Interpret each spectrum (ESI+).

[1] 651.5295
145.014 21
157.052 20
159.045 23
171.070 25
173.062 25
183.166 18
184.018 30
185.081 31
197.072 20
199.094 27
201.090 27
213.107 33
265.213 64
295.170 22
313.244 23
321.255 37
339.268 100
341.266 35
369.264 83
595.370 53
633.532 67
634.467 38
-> Composition C43H71O4+; not identified further. This scan alone may not settle the call. Eluted at 24.7 min.

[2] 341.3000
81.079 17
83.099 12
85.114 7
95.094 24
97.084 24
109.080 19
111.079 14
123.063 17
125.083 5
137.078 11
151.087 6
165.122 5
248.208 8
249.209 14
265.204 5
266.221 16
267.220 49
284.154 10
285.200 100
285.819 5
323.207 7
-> Low-mass fragments fit 111.079 C7H11O+. Eluted at 25.4 min.

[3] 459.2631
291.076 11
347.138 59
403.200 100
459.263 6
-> Best ion formula, uncertain: C27H40O4P+. Eluted at 25.1 min.
Peak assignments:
291.076: C15H16O4P+
347.138: C19H24O4P+
403.200: C23H32O4P+
459.263: precursor

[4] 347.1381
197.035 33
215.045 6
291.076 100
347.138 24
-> Precursor loses C4H8 to 291.076. Formula candidates: C19H24O4P+ (score 0.77, explains 100%); C20H24ClO3+ (score 0.15, explains 100%). Top candidate: [M+H]+ of C19H23O4P. Under C19H24O4P+: assigned ions: 291.076 C15H16O4P+, 215.045 C9H12O4P+, 197.035 C9H10O3P+. Eluted at 25.2 min.

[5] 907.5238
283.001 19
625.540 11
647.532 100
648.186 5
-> Likely formula C47H81O13P ([M+Na]+, ion C47H81NaO13P+). This scan alone may not settle the call. Eluted at 24.7 min.

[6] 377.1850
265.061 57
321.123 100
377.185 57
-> Best ion formula, uncertain: C21H30O4P+. Likely class: Organic phosphoric acids and derivatives. Eluted at 25.2 min.
Peak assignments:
265.061: C13H14O4P+
321.123: C17H22O4P+
377.185: precursor
Ranked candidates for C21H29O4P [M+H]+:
bis(4-tert-butylphenyl) methyl phosphate, COP(=O)(Oc1ccc(C(C)(C)C)cc1)Oc1ccc(C(C)(C)C)cc1: 21%
bis(2-tert-butylphenyl) methyl phosphate, COP(=O)(Oc1ccccc1C(C)(C)C)Oc1ccccc1C(C)(C)C: 4%
other: 75%

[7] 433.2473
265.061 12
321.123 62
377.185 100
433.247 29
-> Likely formula C25H37O4P ([M+H]+, ion C25H38O4P+). Eluted at 25.2 min.
Peak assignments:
265.061: C13H14O4P+
321.123: C17H22O4P+
377.185: C21H30O4P+
433.247: precursor

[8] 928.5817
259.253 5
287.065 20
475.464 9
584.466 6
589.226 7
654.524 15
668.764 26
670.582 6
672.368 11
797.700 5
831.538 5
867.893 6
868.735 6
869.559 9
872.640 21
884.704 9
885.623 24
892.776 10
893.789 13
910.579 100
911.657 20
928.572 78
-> Best ion formula, uncertain: C49H87NO13P+. This scan alone may not settle the call. Eluted at 24.8 min.

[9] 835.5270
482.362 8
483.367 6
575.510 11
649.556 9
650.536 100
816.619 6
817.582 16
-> Best ion formula, uncertain: C43H80O13P+. This scan alone may not settle the call. Eluted at 24.8 min.
Peak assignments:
575.510: C34H72O4P+
649.556: C37H77O8+
650.536: C40H75O4P+•

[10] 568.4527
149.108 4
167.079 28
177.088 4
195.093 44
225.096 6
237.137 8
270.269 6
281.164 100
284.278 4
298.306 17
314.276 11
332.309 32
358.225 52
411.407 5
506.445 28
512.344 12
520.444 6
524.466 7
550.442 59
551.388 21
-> Best ion formula, uncertain: C33H62NO6+. Eluted at 24.7 min.

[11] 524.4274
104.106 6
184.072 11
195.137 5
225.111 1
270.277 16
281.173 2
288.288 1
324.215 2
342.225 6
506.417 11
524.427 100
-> Precursor loses H2O to 506.417. Low-mass fragments fit 104.106 C5H14NO+. Eluted at 24.9 min.

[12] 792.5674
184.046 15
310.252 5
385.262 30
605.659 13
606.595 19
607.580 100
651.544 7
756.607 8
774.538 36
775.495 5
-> Best ion formula, uncertain: C42H83NO10P+. Eluted at 25.5 min.
Peak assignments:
310.252: C22H32N+
651.544: C40H76O4P+
774.538: C42H79O10P+•

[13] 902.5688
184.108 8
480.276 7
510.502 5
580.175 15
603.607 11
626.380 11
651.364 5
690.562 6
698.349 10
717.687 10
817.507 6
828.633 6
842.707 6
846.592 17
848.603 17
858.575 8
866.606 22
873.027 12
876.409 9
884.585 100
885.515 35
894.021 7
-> Best ion formula, uncertain: C47H85NO13P+. This ion alone may not settle the call. Some main peaks are unassigned, so the spectrum may be mixed. Eluted at 25.1 min.

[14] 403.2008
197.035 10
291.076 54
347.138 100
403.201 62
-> Best ion formula, uncertain: C23H32O4P+. Eluted at 25.1 min.
Peak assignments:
197.035: C9H10O3P+
291.076: C15H16O4P+
347.138: C19H24O4P+
403.201: precursor
Ranked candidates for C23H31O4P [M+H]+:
Cc1cc2c(c(C(C)(C)C)c1)OP(=O)(O)Oc1c(cc(C)cc1C(C)(C)C)C2: 31%
other: 69%

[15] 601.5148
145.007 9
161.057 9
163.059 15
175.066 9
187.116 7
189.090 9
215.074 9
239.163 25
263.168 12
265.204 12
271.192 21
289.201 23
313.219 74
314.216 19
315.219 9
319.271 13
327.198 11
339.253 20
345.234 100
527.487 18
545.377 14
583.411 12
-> Composition C39H69O4+; not identified further. This scan alone may not settle the call. Some main peaks are unassigned, so the spectrum may be mixed. Eluted at 25.4 min.

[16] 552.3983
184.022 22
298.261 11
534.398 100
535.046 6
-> Composition C28H59NO7P+; not identified further. This scan alone may not settle the call. Some main peaks are unassigned, so the spectrum may be mixed. Eluted at 25.0 min.

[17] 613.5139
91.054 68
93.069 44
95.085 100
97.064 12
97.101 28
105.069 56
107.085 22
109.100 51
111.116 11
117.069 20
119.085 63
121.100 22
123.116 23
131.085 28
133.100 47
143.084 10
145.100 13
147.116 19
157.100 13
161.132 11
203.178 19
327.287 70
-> Best ion formula, uncertain: C40H69O4+. Eluted at 25.5 min.
Peak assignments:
91.054: C7H7+
93.069: C7H9+
95.085: C7H11+
97.064: C6H9O+
97.101: C7H13+
105.069: C8H9+
107.085: C8H11+
109.100: C8H13+
111.116: C8H15+
117.069: C9H9+
119.085: C9H11+
121.100: C9H13+
123.116: C9H15+
131.085: C10H11+
133.100: C10H13+
143.084: C11H11+
145.100: C11H13+
147.116: C11H15+
157.100: C12H13+
161.132: C12H17+
203.178: C15H23+
327.287: C20H39O3+

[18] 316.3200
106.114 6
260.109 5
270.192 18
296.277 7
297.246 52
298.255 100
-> Best ion formula, uncertain: C19H42NO2+. This scan alone may not settle the call. Eluted at 25.3 min.

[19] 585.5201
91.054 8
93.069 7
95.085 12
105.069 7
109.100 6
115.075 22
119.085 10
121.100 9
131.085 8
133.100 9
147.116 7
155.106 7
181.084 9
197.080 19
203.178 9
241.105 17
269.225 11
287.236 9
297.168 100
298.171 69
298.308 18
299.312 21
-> Low-mass fragments fit 155.106 C9H15O2+, 147.116 C11H15+, 133.100 C10H13+, 131.085 C10H11+, 121.100 C9H13+, 119.085 C9H11+, 115.075 C6H11O2+, 109.100 C8H13+, 105.069 C8H9+, 95.085 C7H11+, 93.069 C7H9+, 91.054 C7H7+. Eluted at 25.5 min.

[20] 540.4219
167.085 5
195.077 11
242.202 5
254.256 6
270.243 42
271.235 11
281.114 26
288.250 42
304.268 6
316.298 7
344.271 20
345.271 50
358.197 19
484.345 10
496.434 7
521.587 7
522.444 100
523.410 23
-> Best ion formula, uncertain: C31H58NO6+. This scan alone may not settle the call. Eluted at 24.9 min.

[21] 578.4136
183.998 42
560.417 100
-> Composition C30H61NO7P+; not identified further. This scan alone may not settle the call. Some main peaks are unassigned, so the spectrum may be mixed. Eluted at 24.9 min.

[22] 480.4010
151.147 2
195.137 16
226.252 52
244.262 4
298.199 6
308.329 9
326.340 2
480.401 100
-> Best ion formula, uncertain: C29H54NO4+. Eluted at 24.8 min.
Peak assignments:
151.147: C11H19+
195.137: C12H19O2+
226.252: C15H32N+
244.262: C15H34NO+
298.199: C16H28NO4+
308.329: C21H42N+
326.340: C21H44NO+
480.401: precursor

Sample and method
Species: Homo sapiens
Instrument: LTQ Orbitrap Velos
Preparation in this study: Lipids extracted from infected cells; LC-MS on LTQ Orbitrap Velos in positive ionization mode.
Strain: 2B4
Material: cells
Time: 0 h post-infection
Dose: MOI 5
Method: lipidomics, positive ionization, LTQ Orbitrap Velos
Treatment: icSARS-CoV delta ORF6 mutant infection
Title: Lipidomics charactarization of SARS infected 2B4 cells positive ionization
